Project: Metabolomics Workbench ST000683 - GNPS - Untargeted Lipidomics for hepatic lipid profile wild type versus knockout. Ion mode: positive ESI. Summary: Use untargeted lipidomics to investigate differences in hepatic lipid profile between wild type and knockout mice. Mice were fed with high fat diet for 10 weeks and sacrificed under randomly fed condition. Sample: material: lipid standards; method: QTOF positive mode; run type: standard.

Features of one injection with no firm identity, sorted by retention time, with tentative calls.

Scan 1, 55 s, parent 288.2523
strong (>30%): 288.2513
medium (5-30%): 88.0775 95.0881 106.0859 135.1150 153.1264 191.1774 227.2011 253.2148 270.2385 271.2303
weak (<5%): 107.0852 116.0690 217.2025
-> [M+H]+ of C16H33NO3; a weak lead is Lauryl diethanolamide, CCCCCCCCCCCC(=O)N(CCO)CCO or something close to it.

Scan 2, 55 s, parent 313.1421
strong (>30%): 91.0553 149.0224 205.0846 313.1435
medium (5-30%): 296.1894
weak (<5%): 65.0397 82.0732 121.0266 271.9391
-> [M+H]+ of C19H20O4; a weak lead is Benzyl butyl phthalate, CCCCOC(=O)c1ccccc1C(=O)OCc1ccccc1 or something close to it. The call may need more than this one scan.
Chance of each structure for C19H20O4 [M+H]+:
Benzyl butyl phthalate, CCCCOC(=O)c1ccccc1C(=O)OCc1ccccc1, p=56%
none of these, p=44%
Fragment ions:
313.1435 C19H21O4+ (precursor)
205.0846 C12H13O3+
149.0224 C8H5O3+

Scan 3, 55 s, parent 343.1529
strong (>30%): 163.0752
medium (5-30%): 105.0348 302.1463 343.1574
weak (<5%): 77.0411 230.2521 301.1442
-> Best ion formula, uncertain: C20H23O5+. The call may need more than this one scan.
Chance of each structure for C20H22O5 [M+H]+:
Di(propylene glycol) dibenzoate, CC(COCC(C)OC(=O)c1ccccc1)OC(=O)c1ccccc1, p=21%
2-(2-benzoyloxypropoxy)propyl benzoate, CC(COC(=O)c1ccccc1)OCC(C)OC(=O)c1ccccc1, p=9%
3-(3-benzoyloxypropoxy)propyl benzoate, O=C(OCCCOCCCOC(=O)c1ccccc1)c1ccccc1, p=5%
none of these, p=65%
Fragment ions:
343.1574 C20H23O5+ (precursor)
163.0752 C10H11O2+

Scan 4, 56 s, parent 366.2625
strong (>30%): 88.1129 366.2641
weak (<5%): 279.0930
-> Best ion formula, uncertain: C21H36NO4+.
Chance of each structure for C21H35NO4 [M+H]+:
CCCCCCCCCCCCNC(Cc1ccc(O)c(O)c1)C(=O)O, p=7%
none of these, p=93%
Fragment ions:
366.2641 C21H36NO4+ (precursor)
88.1129 C5H14N+

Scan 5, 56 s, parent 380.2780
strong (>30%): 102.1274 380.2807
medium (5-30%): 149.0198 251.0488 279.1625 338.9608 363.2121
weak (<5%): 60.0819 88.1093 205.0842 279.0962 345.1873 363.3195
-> Ranked ion formulas (unconfirmed): C22H38NO4+ (score 0.14, explains 30%). Small ions: 102.1274 C6H16N+.

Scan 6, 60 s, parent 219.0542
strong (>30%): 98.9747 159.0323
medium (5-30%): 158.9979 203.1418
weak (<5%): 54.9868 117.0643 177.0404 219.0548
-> Reads as metal adduct ion.

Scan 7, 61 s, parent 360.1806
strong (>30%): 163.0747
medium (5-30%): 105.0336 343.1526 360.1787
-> [M+NH4]+ of C20H22O5; a weak lead is Di(propylene glycol) dibenzoate, CC(COCC(C)OC(=O)c1ccccc1)OC(=O)c1ccccc1 or something close to it.
Chance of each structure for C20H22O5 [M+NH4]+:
Di(propylene glycol) dibenzoate, CC(COCC(C)OC(=O)c1ccccc1)OC(=O)c1ccccc1, p=40%
3-(3-benzoyloxypropoxy)propyl benzoate, O=C(OCCCOCCCOC(=O)c1ccccc1)c1ccccc1, p=8%
2-(2-benzoyloxypropoxy)propyl benzoate, CC(COC(=O)c1ccccc1)OCC(C)OC(=O)c1ccccc1, p=4%
2-(1-benzoyloxypropan-2-yloxy)propyl benzoate, CC(COC(=O)c1ccccc1)OC(C)COC(=O)c1ccccc1, p=3%
none of these, p=45%
Fragment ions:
360.1787 C20H26NO5+ (precursor)
343.1526 C20H23O5+
163.0747 C10H11O2+
105.0336 C7H5O+

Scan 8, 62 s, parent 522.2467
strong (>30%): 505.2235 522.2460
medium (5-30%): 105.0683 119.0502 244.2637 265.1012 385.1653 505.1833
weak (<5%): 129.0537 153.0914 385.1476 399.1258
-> No confident match or formula.

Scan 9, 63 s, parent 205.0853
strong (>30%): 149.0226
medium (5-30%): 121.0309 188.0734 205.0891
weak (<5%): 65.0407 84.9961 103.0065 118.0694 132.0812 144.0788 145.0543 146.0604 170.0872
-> [M+H-H2O]+ of C12H14O4; a weak lead is Monobutyl phthalate, CCCCOC(=O)c1ccccc1C(=O)O or something close to it. Class: Benzene and substituted derivatives.
Chance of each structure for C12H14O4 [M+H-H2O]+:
Monobutyl phthalate, CCCCOC(=O)c1ccccc1C(=O)O, p=35%
none of these, p=65%
Fragment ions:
149.0226 C8H5O3+

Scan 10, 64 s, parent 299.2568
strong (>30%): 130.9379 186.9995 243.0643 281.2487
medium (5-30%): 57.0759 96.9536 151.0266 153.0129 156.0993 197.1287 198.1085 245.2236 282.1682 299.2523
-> Best ion formula, uncertain: C18H35O3+. The call may need more than this one scan. Much of the strong signal is not assigned to this ion.

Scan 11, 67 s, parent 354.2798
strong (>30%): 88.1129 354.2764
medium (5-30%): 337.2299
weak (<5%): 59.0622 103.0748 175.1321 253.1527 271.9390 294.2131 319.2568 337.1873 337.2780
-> Ranked ion formulas (unconfirmed): C24H36NO+ (score 0.42, explains 32%). Small ions: 88.1129 C5H14N+.

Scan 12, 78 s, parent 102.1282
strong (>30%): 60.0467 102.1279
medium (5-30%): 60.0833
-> Best ion formula, uncertain: C6H16N+.

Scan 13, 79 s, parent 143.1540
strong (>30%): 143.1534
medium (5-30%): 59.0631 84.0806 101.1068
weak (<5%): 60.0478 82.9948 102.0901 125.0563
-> Likely formula C8H18N2 ([M+H]+, ion C8H19N2+). Class: Organonitrogen compounds.
Chance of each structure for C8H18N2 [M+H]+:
N,N'-di(propan-2-yl)ethene-1,2-diamine, CC(C)NC=CNC(C)C, p=13%
N,N'-di(propan-2-yl)ethanimidamide, CC(=NC(C)C)NC(C)C, p=7%
none of these, p=80%
Fragment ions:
143.1534 C8H19N2+ (precursor)
101.1068 C5H13N2+
84.0806 C5H10N+

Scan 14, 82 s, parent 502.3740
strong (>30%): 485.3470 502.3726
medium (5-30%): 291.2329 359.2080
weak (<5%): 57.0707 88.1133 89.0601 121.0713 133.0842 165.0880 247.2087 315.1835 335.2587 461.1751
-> Precursor loses NH3 to 485.3470.

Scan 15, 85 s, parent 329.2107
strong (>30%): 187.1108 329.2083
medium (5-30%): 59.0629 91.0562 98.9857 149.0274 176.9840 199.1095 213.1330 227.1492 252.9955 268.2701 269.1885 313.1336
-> Likely formula C21H28O3 ([M+H]+, ion C21H29O3+).
Chance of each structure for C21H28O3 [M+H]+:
methyl 7-oxodehydroabietate, COC(=O)C1(C)CCCC2(C)c3ccc(C(C)C)cc3C(=O)CC12, p=39%
CCC1(C(=O)O)CCCC2(C)c3ccc(C(C)C)cc3C(=O)CC12, p=12%
CCC12CCC3c4ccc(OC)cc4CC3C1CCC2OC(C)=O, p=7%
none of these, p=42%
Fragment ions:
329.2083 C21H29O3+ (precursor)
269.1885 C19H25O+
187.1108 C13H15O+
